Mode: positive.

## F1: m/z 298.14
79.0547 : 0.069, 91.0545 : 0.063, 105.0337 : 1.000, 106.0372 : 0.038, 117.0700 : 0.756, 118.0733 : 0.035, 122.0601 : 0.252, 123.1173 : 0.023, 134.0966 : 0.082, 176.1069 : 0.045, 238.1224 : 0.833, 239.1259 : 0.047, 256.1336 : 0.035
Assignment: Fragments with one fitting formula: 134.0966 C9H12N+, 117.0700 C9H9+, 91.0545 C7H7+, 79.0547 C6H7+. It comes off at 4.0 min.

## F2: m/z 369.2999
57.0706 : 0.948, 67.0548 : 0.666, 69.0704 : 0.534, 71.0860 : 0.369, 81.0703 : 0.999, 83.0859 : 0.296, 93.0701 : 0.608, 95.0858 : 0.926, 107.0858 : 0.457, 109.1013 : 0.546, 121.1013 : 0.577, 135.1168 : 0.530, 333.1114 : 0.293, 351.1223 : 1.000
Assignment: Fragments with one fitting formula: 109.1013 C8H13+, 107.0858 C8H11+, 95.0858 C7H11+, 93.0701 C7H9+, 83.0859 C6H11+, 81.0703 C6H9+, 71.0860 C5H11+, 69.0704 C5H9+, 67.0548 C5H7+, 57.0706 C4H9+. It comes off at 4.2 min.

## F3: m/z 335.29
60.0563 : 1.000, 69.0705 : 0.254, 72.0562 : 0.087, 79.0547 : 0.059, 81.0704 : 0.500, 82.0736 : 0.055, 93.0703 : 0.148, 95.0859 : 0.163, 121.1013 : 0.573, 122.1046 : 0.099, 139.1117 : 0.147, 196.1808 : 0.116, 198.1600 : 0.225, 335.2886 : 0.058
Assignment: Tentative composition C20H36N3O+. The selected precursor is its M+1 isotope peak. It comes off at 4.2 min.

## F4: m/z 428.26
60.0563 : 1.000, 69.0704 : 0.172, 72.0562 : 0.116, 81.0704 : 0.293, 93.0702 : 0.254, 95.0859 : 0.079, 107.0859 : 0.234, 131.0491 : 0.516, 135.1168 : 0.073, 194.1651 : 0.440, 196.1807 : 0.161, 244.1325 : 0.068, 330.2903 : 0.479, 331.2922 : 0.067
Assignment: Fragments with one fitting formula: 107.0859 C8H11+, 95.0859 C7H11+, 93.0702 C7H9+, 81.0704 C6H9+, 69.0704 C5H9+. It comes off at 4.2 min.

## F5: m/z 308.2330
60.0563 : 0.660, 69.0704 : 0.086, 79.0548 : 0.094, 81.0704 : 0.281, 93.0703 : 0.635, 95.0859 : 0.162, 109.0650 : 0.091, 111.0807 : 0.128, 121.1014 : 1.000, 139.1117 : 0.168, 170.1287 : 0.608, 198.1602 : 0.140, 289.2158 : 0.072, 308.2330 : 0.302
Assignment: Fragments with one fitting formula: 170.1287 C8H16N3O+, 111.0807 C7H11O+, 95.0859 C7H11+, 93.0703 C7H9+, 81.0704 C6H9+, 79.0548 C6H7+, 69.0704 C5H9+. It comes off at 4.2 min.

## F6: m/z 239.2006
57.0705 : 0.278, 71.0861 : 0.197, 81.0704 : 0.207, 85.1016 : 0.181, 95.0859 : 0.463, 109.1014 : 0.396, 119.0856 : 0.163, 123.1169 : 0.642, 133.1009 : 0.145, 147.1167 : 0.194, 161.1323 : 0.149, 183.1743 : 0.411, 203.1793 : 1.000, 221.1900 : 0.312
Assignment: Fragments with one fitting formula: 109.1014 C8H13+, 95.0859 C7H11+, 85.1016 C6H13+, 81.0704 C6H9+, 71.0861 C5H11+, 57.0705 C4H9+. It comes off at 4.3 min.

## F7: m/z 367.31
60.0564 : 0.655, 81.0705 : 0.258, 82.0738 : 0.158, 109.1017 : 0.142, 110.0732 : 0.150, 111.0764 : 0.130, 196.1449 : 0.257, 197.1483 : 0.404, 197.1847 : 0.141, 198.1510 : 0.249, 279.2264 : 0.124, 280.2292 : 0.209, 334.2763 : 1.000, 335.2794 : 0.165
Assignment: Fragments with one fitting formula: 109.1017 C8H13+, 81.0705 C6H9+. It comes off at 4.4 min.

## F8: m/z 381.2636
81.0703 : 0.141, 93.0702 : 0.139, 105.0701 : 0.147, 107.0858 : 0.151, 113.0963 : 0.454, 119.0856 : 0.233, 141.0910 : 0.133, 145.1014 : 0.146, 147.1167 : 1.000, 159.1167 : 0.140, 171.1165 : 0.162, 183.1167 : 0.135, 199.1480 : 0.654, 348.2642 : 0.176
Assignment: Fragments with one fitting formula: 171.1165 C13H15+, 159.1167 C12H15+, 145.1014 C11H13+, 119.0856 C9H11+, 113.0963 C7H13O+, 107.0858 C8H11+, 105.0701 C8H9+, 93.0702 C7H9+, 81.0703 C6H9+. It comes off at 4.4 min.

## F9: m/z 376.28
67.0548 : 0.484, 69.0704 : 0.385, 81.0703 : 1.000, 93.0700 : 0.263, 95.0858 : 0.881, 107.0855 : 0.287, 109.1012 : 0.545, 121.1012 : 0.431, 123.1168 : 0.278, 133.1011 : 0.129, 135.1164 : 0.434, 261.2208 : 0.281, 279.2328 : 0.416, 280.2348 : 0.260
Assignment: Fragments with one fitting formula: 109.1012 C8H13+, 107.0855 C8H11+, 95.0858 C7H11+, 93.0700 C7H9+, 81.0703 C6H9+, 69.0704 C5H9+, 67.0548 C5H7+. It comes off at 4.4 min.

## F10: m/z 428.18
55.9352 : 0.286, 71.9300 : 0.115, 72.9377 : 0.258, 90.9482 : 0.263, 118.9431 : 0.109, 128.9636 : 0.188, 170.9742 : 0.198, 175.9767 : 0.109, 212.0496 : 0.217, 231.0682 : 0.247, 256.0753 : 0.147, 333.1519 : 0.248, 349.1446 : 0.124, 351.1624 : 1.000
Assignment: Unknown. It comes off at 4.4 min.

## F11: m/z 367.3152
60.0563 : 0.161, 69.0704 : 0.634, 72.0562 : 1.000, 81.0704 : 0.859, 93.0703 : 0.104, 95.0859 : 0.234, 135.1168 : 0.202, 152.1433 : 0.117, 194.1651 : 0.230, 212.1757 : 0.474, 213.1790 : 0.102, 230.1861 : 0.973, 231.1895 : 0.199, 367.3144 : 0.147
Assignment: Likely formula C21H39N3O2 ([M+H]+, ion C21H40N3O2+). Likely class: Prenol lipids. The selected precursor is its M+1 isotope peak. It comes off at 4.5 min.

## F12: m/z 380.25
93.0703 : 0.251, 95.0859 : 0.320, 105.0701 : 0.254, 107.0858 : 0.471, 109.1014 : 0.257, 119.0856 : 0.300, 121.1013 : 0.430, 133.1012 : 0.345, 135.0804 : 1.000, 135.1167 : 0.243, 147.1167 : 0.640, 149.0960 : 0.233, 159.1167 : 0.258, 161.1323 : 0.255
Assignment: Fragments with one fitting formula: 161.1323 C12H17+, 159.1167 C12H15+, 119.0856 C9H11+, 109.1014 C8H13+, 107.0858 C8H11+, 105.0701 C8H9+, 95.0859 C7H11+, 93.0703 C7H9+. It comes off at 4.6 min.

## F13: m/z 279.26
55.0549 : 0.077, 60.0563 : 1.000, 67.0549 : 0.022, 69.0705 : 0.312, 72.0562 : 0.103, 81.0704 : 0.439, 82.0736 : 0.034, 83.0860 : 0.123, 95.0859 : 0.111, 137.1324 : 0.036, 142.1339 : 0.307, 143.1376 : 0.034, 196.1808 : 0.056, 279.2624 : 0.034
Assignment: Fragments with one fitting formula: 69.0705 C5H9+, 55.0549 C4H7+. It comes off at 4.6 min.

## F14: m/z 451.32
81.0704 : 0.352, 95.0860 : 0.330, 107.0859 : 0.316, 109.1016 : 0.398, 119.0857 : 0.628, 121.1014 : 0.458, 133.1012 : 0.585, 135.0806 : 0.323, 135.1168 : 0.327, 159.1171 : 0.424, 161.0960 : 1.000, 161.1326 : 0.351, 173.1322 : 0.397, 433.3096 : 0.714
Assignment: Fragments with one fitting formula: 173.1322 C13H17+, 161.1326 C12H17+, 159.1171 C12H15+, 119.0857 C9H11+, 109.1016 C8H13+, 107.0859 C8H11+, 95.0860 C7H11+, 81.0704 C6H9+. It comes off at 4.7 min.

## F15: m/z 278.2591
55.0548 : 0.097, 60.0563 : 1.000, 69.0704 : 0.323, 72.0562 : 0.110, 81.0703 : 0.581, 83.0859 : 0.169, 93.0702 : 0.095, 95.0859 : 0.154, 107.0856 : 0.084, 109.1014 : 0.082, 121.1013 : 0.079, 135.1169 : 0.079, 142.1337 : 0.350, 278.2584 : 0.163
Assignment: Fragments with one fitting formula: 142.1337 C7H16N3+, 109.1014 C8H13+, 107.0856 C8H11+, 95.0859 C7H11+, 93.0702 C7H9+, 83.0859 C6H11+, 81.0703 C6H9+, 69.0704 C5H9+, 55.0548 C4H7+. It comes off at 4.7 min.

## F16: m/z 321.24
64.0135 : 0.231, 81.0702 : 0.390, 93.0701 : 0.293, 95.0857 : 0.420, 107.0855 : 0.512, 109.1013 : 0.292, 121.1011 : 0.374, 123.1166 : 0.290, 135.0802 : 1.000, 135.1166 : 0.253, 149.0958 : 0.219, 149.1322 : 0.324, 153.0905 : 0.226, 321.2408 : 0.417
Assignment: Fragments with one fitting formula: 109.1013 C8H13+, 107.0855 C8H11+, 95.0857 C7H11+, 93.0701 C7H9+, 81.0702 C6H9+. It comes off at 4.7 min.

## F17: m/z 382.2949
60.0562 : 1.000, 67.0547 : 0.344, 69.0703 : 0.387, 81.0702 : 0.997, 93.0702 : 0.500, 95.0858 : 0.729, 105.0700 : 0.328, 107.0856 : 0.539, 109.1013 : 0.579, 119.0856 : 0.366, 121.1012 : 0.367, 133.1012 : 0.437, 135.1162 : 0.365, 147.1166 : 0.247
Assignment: Fragments with one fitting formula: 119.0856 C9H11+, 109.1013 C8H13+, 107.0856 C8H11+, 105.0700 C8H9+, 95.0858 C7H11+, 93.0702 C7H9+, 81.0702 C6H9+, 69.0703 C5H9+, 67.0547 C5H7+. It comes off at 4.7 min.

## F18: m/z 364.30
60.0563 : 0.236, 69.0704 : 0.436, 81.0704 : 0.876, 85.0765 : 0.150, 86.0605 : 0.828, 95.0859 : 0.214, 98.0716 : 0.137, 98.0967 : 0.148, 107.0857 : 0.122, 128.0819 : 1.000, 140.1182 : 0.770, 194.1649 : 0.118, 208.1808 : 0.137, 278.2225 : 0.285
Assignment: Fragments with one fitting formula: 140.1182 C7H14N3+, 107.0857 C8H11+, 98.0967 C6H12N+, 95.0859 C7H11+, 86.0605 C4H8NO+, 85.0765 C4H9N2+, 81.0704 C6H9+, 69.0704 C5H9+. It comes off at 4.8 min.

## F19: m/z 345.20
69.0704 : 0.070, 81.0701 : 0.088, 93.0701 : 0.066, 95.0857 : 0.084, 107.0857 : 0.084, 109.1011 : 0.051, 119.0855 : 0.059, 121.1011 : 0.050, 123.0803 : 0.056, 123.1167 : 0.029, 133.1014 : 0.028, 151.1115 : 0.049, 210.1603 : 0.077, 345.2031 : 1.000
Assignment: Fragments with one fitting formula: 119.0855 C9H11+, 109.1011 C8H13+, 107.0857 C8H11+, 95.0857 C7H11+, 93.0701 C7H9+, 81.0701 C6H9+, 69.0704 C5H9+. It comes off at 4.8 min.

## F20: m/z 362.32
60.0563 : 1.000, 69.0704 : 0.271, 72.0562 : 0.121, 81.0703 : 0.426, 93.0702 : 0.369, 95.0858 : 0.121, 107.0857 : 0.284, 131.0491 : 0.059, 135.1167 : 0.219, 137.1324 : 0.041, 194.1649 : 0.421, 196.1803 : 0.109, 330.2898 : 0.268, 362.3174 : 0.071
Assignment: Fragments with one fitting formula: 107.0857 C8H11+, 95.0858 C7H11+, 93.0702 C7H9+, 81.0703 C6H9+, 69.0704 C5H9+. It comes off at 4.8 min.

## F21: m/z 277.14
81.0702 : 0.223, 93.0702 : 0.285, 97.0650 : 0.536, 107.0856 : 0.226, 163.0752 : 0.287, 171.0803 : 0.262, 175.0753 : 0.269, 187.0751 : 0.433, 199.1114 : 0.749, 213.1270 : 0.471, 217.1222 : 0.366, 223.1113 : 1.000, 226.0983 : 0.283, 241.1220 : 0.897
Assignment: Fragments with one fitting formula: 107.0856 C8H11+, 97.0650 C6H9O+, 93.0702 C7H9+, 81.0702 C6H9+. It comes off at 4.8 min.

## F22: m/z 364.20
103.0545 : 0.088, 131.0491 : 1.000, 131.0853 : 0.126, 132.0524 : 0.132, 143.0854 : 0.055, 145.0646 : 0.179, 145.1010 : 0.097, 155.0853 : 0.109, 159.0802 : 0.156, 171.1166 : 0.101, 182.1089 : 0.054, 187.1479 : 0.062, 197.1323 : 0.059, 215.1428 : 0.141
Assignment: Fragments with one fitting formula: 171.1166 C13H15+, 155.0853 C12H11+, 145.1010 C11H13+, 143.0854 C11H11+, 131.0853 C10H11+, 103.0545 C8H7+. It comes off at 4.9 min.

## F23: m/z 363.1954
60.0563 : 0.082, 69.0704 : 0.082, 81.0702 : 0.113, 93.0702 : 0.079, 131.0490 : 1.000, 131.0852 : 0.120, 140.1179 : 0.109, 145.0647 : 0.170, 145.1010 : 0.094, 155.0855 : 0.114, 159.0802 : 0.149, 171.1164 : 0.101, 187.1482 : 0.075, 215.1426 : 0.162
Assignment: Fragments with one fitting formula: 171.1164 C13H15+, 155.0855 C12H11+, 145.1010 C11H13+, 140.1179 C7H14N3+, 131.0852 C10H11+, 93.0702 C7H9+, 81.0702 C6H9+, 69.0704 C5H9+. It comes off at 4.9 min.

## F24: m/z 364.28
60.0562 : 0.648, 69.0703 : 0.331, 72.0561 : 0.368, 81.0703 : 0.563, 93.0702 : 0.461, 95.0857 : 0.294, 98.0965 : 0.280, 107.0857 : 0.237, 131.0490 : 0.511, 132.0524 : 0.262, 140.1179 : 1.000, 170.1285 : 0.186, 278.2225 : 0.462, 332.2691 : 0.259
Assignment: Fragments with one fitting formula: 140.1179 C7H14N3+, 107.0857 C8H11+, 98.0965 C6H12N+, 95.0857 C7H11+, 93.0702 C7H9+, 81.0703 C6H9+, 69.0703 C5H9+. It comes off at 4.9 min.

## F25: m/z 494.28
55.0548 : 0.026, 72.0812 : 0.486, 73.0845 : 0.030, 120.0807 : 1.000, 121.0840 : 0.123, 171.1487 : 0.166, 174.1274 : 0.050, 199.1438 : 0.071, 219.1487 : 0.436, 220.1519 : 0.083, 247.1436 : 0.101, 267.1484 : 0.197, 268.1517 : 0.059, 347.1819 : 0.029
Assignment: Fragments with one fitting formula: 120.0807 C8H10N+, 72.0812 C4H10N+. Possible markers: 120.0807 (phenylalanine immonium). It comes off at 5.0 min.

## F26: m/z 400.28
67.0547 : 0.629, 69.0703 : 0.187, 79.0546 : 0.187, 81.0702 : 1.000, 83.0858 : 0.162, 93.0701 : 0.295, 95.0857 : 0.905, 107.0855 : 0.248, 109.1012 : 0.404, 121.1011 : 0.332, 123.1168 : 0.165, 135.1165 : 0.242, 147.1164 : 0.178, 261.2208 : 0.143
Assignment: Fragments with one fitting formula: 109.1012 C8H13+, 107.0855 C8H11+, 95.0857 C7H11+, 93.0701 C7H9+, 83.0858 C6H11+, 81.0702 C6H9+, 79.0546 C6H7+, 69.0703 C5H9+, 67.0547 C5H7+. It comes off at 5.0 min.

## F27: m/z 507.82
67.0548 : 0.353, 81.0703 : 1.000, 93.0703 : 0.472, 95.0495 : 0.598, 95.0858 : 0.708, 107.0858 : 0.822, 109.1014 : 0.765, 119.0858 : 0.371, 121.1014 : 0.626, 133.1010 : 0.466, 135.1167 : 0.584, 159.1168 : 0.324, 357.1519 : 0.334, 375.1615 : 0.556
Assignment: Fragments with one fitting formula: 159.1168 C12H15+, 119.0858 C9H11+, 109.1014 C8H13+, 107.0858 C8H11+, 95.0858 C7H11+, 95.0495 C6H7O+, 93.0703 C7H9+, 81.0703 C6H9+, 67.0548 C5H7+. It comes off at 5.0 min.

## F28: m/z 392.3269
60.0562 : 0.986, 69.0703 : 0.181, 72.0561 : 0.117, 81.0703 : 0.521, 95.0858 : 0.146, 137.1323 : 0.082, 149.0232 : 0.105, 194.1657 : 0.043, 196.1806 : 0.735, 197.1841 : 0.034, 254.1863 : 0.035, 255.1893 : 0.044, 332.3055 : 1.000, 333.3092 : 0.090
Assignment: Fragments with one fitting formula: 137.1323 C10H17+, 95.0858 C7H11+, 81.0703 C6H9+, 69.0703 C5H9+. It comes off at 5.1 min.

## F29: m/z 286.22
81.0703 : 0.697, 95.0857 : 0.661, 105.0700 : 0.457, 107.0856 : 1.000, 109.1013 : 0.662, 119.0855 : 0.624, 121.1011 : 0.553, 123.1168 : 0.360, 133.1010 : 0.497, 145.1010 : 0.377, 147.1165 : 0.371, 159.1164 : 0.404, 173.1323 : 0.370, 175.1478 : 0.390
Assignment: Fragments with one fitting formula: 109.1013 C8H13+, 95.0857 C7H11+, 81.0703 C6H9+. It comes off at 5.1 min.

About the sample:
Source: Euphorbiaceae
Mass spectrometer: Q-Exactive Plus
Preparation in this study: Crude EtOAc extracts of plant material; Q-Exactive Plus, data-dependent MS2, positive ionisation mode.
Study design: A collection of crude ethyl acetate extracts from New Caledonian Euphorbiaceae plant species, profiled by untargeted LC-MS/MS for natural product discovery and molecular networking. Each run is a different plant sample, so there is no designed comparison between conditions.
Setting: New Caledonia
Method: Q-Exactive Plus, ddMS2, positive mode
Extract: ethyl acetate
Material: plant crude extract
Study: New Caledonian Euphorbiaceae part1
Accession: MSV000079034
